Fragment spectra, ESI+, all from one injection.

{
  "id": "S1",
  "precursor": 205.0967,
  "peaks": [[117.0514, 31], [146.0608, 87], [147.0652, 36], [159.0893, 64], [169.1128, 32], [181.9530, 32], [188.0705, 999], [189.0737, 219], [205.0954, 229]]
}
Likely Tryptophan, NC(Cc1c[nH]c2ccccc12)C(=O)O (C11H12N2O2, [M+H]+). This scan alone may not settle the call. RT 1.2 min.
Structure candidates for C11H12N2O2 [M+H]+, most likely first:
  Tryptophan, NC(Cc1c[nH]c2ccccc12)C(=O)O (0.71)
  other (0.29)
Peaks:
  m/z 205.0954 C11H13N2O2+ precursor
  m/z 188.0705 C11H10NO2+ (loss of NH3)
  m/z 146.0608 C9H8NO+ (loss of C2H5NO)

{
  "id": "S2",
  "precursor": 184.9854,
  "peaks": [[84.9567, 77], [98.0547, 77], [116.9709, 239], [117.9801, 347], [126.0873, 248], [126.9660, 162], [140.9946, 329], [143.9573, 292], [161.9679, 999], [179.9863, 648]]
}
Likely inorganic or metal-containing ion. This scan alone may not settle the call. RT 0.8 min.

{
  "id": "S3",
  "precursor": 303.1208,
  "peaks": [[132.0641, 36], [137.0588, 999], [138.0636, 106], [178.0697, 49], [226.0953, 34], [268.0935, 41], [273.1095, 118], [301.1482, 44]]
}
Ion C17H19O5+, likely [M+H]+ of C17H18O5; structure open. This scan alone may not settle the call. RT 2.3 min.
Structure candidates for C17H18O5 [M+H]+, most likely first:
  1,3-bis(4-hydroxy-2-methoxyphenyl)propan-1-one, COc1cc(O)ccc1CCC(=O)c1ccc(O)cc1OC (0.10)
  1,3-bis(2-hydroxy-4-methoxyphenyl)propan-1-one, COc1ccc(CCC(=O)c2ccc(OC)cc2O)c(O)c1 (0.03)
  COc1ccc(CCC(=O)c2c(O)cc(C)cc2O)cc1O (0.03)
  other (0.84)
Peaks:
  m/z 137.0588 C8H9O2+

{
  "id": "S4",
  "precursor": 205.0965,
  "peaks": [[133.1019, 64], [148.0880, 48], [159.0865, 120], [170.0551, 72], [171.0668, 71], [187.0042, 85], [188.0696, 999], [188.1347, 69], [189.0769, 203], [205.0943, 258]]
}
Likely Tryptophan, NC(Cc1c[nH]c2ccccc12)C(=O)O (C11H12N2O2, [M+H]+). Class: Indoles and derivatives. RT 0.8 min.
Structure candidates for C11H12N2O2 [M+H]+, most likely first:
  Tryptophan, NC(Cc1c[nH]c2ccccc12)C(=O)O (0.76)
  other (0.24)
Peaks:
  m/z 189.0769 C11H11NO2+•
  m/z 188.0696 C11H10NO2+ (loss of NH3)
  m/z 133.1019 C10H13+ (loss of CN2O2)

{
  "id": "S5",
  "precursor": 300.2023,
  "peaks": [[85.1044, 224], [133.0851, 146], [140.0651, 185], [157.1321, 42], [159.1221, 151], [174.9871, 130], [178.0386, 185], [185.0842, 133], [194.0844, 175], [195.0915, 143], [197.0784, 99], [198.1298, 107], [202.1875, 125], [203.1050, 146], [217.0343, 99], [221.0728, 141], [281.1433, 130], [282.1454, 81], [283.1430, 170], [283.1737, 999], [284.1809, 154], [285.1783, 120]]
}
The ion is C12H30NO7+. This scan alone may not settle the call. RT 2.3 min.

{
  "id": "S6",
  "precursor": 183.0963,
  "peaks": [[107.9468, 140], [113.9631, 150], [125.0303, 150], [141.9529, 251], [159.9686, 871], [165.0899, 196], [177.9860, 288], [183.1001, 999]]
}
Likely inorganic or metal-containing ion. This scan alone may not settle the call. RT 1.5 min.

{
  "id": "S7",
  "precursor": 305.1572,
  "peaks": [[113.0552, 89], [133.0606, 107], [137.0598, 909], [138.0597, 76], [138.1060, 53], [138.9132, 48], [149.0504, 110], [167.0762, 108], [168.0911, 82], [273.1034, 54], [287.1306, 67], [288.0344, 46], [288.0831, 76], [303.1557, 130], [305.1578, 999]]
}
Tentatively Hexaethylene glycol, OCCOCCOCCOCCOCCOCCO or a related isomer (C12H26O7, [M+Na]+). This ion alone may not settle the call. RT 2.3 min.
Peaks:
  m/z 137.0598 C8H9O2+

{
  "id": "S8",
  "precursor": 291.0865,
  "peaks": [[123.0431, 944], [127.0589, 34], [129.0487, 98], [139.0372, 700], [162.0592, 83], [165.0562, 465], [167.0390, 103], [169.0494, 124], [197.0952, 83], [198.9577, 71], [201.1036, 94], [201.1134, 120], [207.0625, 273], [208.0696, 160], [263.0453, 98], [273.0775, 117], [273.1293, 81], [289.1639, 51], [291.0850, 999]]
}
The ion is C15H15O6+. This scan alone may not settle the call. RT 2.3 min.

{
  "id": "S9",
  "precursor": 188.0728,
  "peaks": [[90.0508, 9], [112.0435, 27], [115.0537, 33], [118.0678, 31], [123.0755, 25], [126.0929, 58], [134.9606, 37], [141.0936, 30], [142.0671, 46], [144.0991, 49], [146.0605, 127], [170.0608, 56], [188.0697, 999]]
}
Mass differences fit CH2O2 to 142.0671. Formula: undetermined. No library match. RT 1.6 min.

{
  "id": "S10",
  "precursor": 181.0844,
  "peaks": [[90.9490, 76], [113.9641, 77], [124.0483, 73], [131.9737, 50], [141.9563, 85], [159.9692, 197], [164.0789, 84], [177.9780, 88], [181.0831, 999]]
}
Likely inorganic or metal-containing ion. This scan alone may not settle the call. RT 2.0 min.

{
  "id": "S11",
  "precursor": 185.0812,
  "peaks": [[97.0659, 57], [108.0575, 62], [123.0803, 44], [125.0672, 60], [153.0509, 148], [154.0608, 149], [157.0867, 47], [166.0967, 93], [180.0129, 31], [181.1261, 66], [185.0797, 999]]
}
Ion C9H13O4+, likely [M+H]+ of C9H12O4; structure open. RT 2.4 min.

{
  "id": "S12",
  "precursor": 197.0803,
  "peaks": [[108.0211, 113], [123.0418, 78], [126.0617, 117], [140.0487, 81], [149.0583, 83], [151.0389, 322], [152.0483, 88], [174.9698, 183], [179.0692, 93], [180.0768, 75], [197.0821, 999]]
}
Ion C10H13O4+, likely [M+H]+ of C10H12O4; structure open. RT 2.5 min.
Peaks:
  m/z 197.0821 C10H13O4+ precursor
  m/z 180.0768 C10H12O3+•
  m/z 179.0692 C10H11O3+ (loss of H2O)
  m/z 151.0389 C8H7O3+ (loss of C2H6O)
  m/z 149.0583 C9H9O2+ (loss of CH4O2)
  m/z 108.0211 C6H4O2+•

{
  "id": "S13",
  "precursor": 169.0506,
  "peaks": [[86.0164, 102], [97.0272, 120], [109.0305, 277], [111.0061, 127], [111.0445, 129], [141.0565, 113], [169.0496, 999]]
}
The ion is C8H9O4+. This scan alone may not settle the call. RT 2.2 min.

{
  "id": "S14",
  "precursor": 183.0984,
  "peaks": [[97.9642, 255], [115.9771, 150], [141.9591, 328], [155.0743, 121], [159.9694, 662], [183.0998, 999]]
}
Ion formula probably C6H11N6O+. This scan alone may not settle the call. Much of the strong signal is not assigned to this ion. RT 1.4 min.

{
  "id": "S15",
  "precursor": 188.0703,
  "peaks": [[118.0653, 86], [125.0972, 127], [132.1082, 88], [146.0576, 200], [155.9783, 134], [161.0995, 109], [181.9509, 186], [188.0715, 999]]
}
Ion formula probably C11H10NO2+. RT 0.8 min.

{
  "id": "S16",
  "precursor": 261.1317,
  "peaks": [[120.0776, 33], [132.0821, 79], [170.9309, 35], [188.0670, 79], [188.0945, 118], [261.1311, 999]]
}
Ion formula probably C11H18N4NaO2+. RT 2.1 min.
Peaks:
  m/z 261.1311 C11H18N4NaO2+ precursor
  m/z 188.0945 C11H12N2O+•
  m/z 188.0670 C9H11NNaO2+ (loss of C2H7N3)

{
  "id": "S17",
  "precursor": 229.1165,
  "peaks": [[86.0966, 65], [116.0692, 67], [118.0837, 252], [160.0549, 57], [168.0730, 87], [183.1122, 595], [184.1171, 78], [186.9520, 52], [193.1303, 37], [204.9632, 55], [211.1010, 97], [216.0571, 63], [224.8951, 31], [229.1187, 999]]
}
Ion C10H17N2O4+, likely [M+H]+ of C10H16N2O4; structure open. Class: Carboxylic acids and derivatives. This scan alone may not settle the call. RT 1.8 min.
Structure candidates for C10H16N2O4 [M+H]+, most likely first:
  Pyroglutamylvaline, CC(C)C(NC(=O)C1CCC(=O)N1)C(=O)O (0.26)
  3-(3,6-dioxo-5-propan-2-ylpiperazin-2-yl)propanoic acid, CC(C)C1NC(=O)C(CCC(=O)O)NC1=O (0.09)
  other (0.65)
Peaks:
  m/z 229.1187 C10H17N2O4+ precursor
  m/z 183.1122 C9H15N2O2+ (loss of CH2O2)
  m/z 86.0966 C5H12N+

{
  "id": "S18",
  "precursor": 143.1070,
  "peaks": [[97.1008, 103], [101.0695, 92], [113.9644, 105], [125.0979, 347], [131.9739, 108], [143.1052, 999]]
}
Ion C8H15O2+, likely [M+H]+ of C8H14O2; structure open. RT 1.8 min.

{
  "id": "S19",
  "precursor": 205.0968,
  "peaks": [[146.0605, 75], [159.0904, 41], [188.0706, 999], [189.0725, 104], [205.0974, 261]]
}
Likely Tryptophan, NC(Cc1c[nH]c2ccccc12)C(=O)O (C11H12N2O2, [M+H]+). Class: Indoles and derivatives. RT 1.8 min.
Structure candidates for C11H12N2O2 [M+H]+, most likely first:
  Tryptophan, NC(Cc1c[nH]c2ccccc12)C(=O)O (0.78)
  other (0.22)
Peaks:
  m/z 205.0974 C11H13N2O2+ precursor
  m/z 188.0706 C11H10NO2+ (loss of NH3)
  m/z 159.0904 C10H11N2+ tryptophan immonium
  m/z 146.0605 C9H8NO+ (loss of C2H5NO)

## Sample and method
Source: Homo sapiens
Acquired on: maXis
Preparation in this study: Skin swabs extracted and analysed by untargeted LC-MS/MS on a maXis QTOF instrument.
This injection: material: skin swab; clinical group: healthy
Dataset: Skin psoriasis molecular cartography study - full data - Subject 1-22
